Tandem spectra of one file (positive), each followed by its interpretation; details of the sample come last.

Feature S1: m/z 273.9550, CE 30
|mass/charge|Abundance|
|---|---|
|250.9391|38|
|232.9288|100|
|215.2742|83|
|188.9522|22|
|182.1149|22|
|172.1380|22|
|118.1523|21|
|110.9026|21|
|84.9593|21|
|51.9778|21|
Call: Likely inorganic or metal-containing ion. Estimated probability 0.80. RT 10.2 min.

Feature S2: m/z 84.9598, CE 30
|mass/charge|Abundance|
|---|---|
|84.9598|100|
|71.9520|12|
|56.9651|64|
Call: Likely inorganic or metal-containing ion. Estimated probability 0.80. RT 10.2 min.

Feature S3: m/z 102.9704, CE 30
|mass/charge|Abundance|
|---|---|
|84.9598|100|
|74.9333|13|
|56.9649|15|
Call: Likely inorganic or metal-containing ion. Estimated probability 0.80. RT 10.2 min.

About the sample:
Organism: Arabidopsis thaliana
MS platform: Thermo Q Exactive HF hybrid Orbitrap
Sample: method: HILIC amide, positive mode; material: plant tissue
Project: Arabidopsis Nit1 knockout metabolomics
